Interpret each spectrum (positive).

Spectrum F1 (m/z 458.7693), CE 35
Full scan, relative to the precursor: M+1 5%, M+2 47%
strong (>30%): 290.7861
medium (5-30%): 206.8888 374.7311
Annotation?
Likely inorganic or metal-containing ion. Elutes at 11.5 min.

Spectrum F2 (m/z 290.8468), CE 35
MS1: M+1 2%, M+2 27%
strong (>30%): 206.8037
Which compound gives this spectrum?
Likely inorganic or metal-containing ion. This scan alone may not settle the call. Elutes at 11.5 min.

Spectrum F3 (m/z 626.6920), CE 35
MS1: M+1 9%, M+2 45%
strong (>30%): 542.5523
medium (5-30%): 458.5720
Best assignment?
Likely inorganic or metal-containing ion. This scan alone may not settle the call. Elutes at 11.6 min.

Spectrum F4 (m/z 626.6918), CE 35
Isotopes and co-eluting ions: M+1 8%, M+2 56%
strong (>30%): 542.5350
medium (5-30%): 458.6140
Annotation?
Likely inorganic or metal-containing ion. This scan alone may not settle the call. Elutes at 11.5 min.

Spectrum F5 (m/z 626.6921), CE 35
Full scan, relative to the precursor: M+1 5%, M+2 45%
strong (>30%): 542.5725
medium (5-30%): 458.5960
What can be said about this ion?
Likely inorganic or metal-containing ion. This scan alone may not settle the call. Elutes at 11.5 min.

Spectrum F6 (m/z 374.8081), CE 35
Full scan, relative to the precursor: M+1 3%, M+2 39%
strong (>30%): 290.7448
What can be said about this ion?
Likely inorganic or metal-containing ion. This scan alone may not settle the call. Elutes at 11.5 min.

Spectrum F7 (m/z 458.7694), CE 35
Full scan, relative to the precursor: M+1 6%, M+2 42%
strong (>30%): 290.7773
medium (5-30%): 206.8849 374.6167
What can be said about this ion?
Likely inorganic or metal-containing ion. This scan alone may not settle the call. Elutes at 11.5 min.

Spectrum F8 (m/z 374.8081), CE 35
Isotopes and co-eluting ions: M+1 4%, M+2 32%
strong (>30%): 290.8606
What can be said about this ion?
Likely inorganic or metal-containing ion. This scan alone may not settle the call. Elutes at 11.5 min.

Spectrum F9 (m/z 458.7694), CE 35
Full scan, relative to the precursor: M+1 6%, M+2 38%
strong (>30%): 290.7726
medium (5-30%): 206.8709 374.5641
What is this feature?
Likely inorganic or metal-containing ion. This scan alone may not settle the call. Elutes at 11.5 min.

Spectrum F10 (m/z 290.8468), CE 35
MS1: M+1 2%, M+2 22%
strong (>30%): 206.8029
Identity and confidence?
Likely inorganic or metal-containing ion. This scan alone may not settle the call. Elutes at 11.6 min.

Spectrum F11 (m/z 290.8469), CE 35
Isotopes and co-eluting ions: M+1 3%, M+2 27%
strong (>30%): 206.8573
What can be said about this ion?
Likely inorganic or metal-containing ion. This scan alone may not settle the call. Elutes at 11.5 min.

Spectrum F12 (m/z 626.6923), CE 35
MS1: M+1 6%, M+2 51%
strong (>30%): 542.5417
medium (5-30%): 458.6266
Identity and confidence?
Likely inorganic or metal-containing ion. This scan alone may not settle the call. Elutes at 11.5 min.

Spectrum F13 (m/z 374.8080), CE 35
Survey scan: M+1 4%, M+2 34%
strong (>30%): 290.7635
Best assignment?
Likely inorganic or metal-containing ion. This scan alone may not settle the call. Elutes at 11.5 min.

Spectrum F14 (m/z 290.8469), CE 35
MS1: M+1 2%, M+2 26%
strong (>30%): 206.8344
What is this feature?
Likely inorganic or metal-containing ion. This scan alone may not settle the call. Elutes at 11.5 min.

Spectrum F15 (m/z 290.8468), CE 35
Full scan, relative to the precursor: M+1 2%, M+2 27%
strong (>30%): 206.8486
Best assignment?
Likely inorganic or metal-containing ion. This scan alone may not settle the call. Elutes at 11.5 min.

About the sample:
Listed for the study as a whole: Petroselinum crispum, blank sample
Mass spectrometer: LTQ-FT (Thermo Fisher Scientific)
Run details: tissue: shoot; treatment: cultivation shelf grown, 15N labeled; organism: Petroselinum crispum; cultivar: Paramount
Data set: LC-MS analysis of parsley
Accession: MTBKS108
